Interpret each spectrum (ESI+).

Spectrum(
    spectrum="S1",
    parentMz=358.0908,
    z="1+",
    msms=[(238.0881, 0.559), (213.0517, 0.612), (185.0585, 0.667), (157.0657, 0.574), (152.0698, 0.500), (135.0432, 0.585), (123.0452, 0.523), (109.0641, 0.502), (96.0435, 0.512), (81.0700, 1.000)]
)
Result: Composition C18H16NO7+; not identified further. A better scan would help confirm this. RT = 195 s.
Peaks:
  185.0585: C12H9O2+ (C6H7NO5 lost)
  152.0698: C8H10NO2+
  135.0432: C8H7O2+
  109.0641: C7H9O+
  96.0435: C5H6NO+
  81.0700: C6H9+

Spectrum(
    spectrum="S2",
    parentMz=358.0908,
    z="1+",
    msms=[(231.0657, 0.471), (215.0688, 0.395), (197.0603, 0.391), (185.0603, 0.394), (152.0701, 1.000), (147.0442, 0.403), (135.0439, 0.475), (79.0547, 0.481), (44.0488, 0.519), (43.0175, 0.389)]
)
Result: Composition C18H16NO7+; not identified further. A better scan would help confirm this. RT = 193 s.
Peaks:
  231.0657: C13H11O4+ (C5H5NO3 lost)
  197.0603: C13H9O2+ (C5H7NO5 lost)
  185.0603: C12H9O2+ (C6H7NO5 lost)
  152.0701: C8H10NO2+
  147.0442: C9H7O2+
  135.0439: C8H7O2+
  79.0547: C6H7+
  44.0488: C2H6N+
  43.0175: C2H3O+

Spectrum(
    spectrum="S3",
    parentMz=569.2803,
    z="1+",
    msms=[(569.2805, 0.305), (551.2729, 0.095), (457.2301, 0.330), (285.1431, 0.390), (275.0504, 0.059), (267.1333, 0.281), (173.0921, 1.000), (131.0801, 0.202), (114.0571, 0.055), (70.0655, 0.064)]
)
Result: By mass alone: 173.0921 C7H13N2O3+, 70.0655 C4H8N+. No formula scored well. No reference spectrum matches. RT = 201 s

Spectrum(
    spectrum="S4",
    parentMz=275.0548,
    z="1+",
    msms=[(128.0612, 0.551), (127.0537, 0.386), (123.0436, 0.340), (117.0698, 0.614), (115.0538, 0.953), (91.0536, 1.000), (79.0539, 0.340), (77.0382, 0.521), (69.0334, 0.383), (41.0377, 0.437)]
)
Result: Best ion formula, uncertain: C14H11O6+. RT = 199 s.
Peaks:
  128.0612: C10H8+•
  127.0537: C10H7+ (C4H4O6 lost)
  123.0436: C7H7O2+ (C7H4O4 lost)
  115.0538: C9H7+ (C5H4O6 lost)
  91.0536: C7H7+ (C7H4O6 lost)
  79.0539: C6H7+ (C8H4O6 lost)
  77.0382: C6H5+ (C8H6O6 lost)
  69.0334: C4H5O+
  41.0377: C3H5+

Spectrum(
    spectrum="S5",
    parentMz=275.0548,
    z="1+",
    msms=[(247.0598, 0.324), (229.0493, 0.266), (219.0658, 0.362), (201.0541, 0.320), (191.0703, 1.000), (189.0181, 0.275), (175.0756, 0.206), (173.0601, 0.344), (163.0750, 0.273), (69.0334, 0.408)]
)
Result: Likely metal adduct ion. RT = 203 s

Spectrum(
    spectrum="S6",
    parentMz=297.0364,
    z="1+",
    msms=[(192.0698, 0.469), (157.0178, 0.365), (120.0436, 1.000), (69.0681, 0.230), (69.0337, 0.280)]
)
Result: Best ion formula, uncertain: C14H10NaO6+. This ion alone may not settle the call. Much of the strong signal is not assigned to this ion. RT = 201 s

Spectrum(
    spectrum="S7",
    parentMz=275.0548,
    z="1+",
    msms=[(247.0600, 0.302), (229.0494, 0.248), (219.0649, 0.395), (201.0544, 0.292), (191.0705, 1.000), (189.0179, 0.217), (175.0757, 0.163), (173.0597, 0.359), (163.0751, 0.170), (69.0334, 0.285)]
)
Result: Likely metal adduct ion. RT = 197 s

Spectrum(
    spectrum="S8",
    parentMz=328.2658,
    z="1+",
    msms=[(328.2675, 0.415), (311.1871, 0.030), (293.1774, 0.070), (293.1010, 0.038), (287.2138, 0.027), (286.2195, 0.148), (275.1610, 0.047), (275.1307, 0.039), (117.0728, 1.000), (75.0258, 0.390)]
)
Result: Precursor loses C3H6 to 286.2195. Candidate ion formulas, none certain: C19H38NOS+, score 0.22. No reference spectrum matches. RT = 195 s

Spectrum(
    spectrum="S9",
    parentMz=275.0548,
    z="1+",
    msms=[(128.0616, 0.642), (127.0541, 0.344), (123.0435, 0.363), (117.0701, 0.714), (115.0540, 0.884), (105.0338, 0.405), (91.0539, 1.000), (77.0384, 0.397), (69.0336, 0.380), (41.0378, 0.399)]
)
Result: Best ion formula, uncertain: C14H11O6+. RT = 196 s.
Peaks:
  128.0616: C10H8+•
  127.0541: C10H7+ (C4H4O6 lost)
  123.0435: C7H7O2+ (C7H4O4 lost)
  115.0540: C9H7+ (C5H4O6 lost)
  105.0338: C7H5O+ (C7H6O5 lost)
  91.0539: C7H7+ (C7H4O6 lost)
  77.0384: C6H5+ (C8H6O6 lost)
  69.0336: C4H5O+
  41.0378: C3H5+

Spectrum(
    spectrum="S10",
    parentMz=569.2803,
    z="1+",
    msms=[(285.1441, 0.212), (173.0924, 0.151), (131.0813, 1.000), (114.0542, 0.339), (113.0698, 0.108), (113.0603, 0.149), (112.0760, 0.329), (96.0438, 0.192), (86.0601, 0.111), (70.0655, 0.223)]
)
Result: By mass alone: 131.0813 C5H11N2O2+, 112.0760 C6H10NO+, 96.0438 C5H6NO+, 86.0601 C4H8NO+, 70.0655 C4H8N+. Commonly read as 70.0655 (proline immonium), though other structures fit. No formula scored well. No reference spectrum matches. RT = 202 s

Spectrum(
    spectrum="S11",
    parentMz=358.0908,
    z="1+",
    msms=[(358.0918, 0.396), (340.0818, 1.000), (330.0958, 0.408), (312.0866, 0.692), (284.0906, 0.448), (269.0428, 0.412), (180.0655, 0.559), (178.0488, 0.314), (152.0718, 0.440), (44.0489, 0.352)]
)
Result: C18H16NO7+; most likely C18H15NO7 as [M+H]+. No structure assigned. RT = 193 s.
Peaks:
  358.0918: C18H16NO7+ precursor
  340.0818: C18H14NO6+ (H2O lost)
  330.0958: C17H16NO6+ (CO lost)
  312.0866: C17H14NO5+ (CH2O2 lost)
  284.0906: C16H14NO4+ (C2H2O3 lost)
  180.0655: C9H10NO3+ (C9H6O4 lost)
  178.0488: C9H8NO3+ (C9H8O4 lost)
  44.0489: C2H6N+

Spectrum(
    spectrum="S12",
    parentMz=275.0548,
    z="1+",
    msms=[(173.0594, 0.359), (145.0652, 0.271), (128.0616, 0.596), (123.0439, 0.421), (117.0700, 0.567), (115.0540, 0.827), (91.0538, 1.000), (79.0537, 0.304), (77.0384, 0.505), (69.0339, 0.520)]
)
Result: Best ion formula, uncertain: C14H11O6+. RT = 195 s.
Peaks:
  173.0594: C11H9O2+ (C3H2O4 lost)
  145.0652: C10H9O+ (C4H2O5 lost)
  128.0616: C10H8+•
  123.0439: C7H7O2+ (C7H4O4 lost)
  115.0540: C9H7+ (C5H4O6 lost)
  91.0538: C7H7+ (C7H4O6 lost)
  79.0537: C6H7+ (C8H4O6 lost)
  77.0384: C6H5+ (C8H6O6 lost)
  69.0339: C4H5O+

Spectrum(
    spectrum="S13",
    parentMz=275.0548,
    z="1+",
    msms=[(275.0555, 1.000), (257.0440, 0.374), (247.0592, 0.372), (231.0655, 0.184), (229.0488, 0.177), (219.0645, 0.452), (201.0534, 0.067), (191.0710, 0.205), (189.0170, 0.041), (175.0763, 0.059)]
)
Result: C14H11O6+; most likely C14H10O6 as [M+H]+. No structure assigned. RT = 194 s.
Possible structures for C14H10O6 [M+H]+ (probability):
  3,4,8,9-tetrahydroxy-1-methylbenzo[c]chromen-6-one, Cc1cc(O)c(O)c2oc(=O)c3cc(O)c(O)cc3c12: 6%
  3,4,9,10-tetrahydroxy-8-methylbenzo[c]chromen-6-one, Cc1cc2c(=O)oc3c(O)c(O)ccc3c2c(O)c1O: 4%
  1,2,3-trihydroxy-6-methoxyxanthen-9-one, COc1ccc2c(=O)c3c(O)c(O)c(O)cc3oc2c1: 4%
  none of these: 86%
Peaks:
  275.0555: C14H11O6+ precursor
  257.0440: C14H9O5+ (H2O lost)
  247.0592: C13H11O5+ (CO lost)
  231.0655: C13H11O4+ (CO2 lost)
  229.0488: C13H9O4+ (CH2O2 lost)
  219.0645: C12H11O4+ (C2O2 lost)
  201.0534: C12H9O3+ (C2H2O3 lost)

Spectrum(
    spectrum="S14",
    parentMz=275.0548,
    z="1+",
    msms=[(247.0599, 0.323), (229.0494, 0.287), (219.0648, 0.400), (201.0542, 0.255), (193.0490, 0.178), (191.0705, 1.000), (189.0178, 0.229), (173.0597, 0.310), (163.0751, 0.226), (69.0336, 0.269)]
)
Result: Likely metal adduct ion. RT = 196 s

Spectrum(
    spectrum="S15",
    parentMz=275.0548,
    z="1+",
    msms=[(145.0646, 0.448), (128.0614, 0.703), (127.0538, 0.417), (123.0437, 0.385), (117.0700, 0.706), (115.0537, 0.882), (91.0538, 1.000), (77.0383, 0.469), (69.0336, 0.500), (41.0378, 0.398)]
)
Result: Best ion formula, uncertain: C14H11O6+. RT = 197 s.
Peaks:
  145.0646: C10H9O+ (C4H2O5 lost)
  128.0614: C10H8+•
  127.0538: C10H7+ (C4H4O6 lost)
  123.0437: C7H7O2+ (C7H4O4 lost)
  115.0537: C9H7+ (C5H4O6 lost)
  91.0538: C7H7+ (C7H4O6 lost)
  77.0383: C6H5+ (C8H6O6 lost)
  69.0336: C4H5O+
  41.0378: C3H5+

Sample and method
Organism or sample type: Penicillium atrosanguineum
Acquired on: 6545 Q-TOF LC/MS
Preparation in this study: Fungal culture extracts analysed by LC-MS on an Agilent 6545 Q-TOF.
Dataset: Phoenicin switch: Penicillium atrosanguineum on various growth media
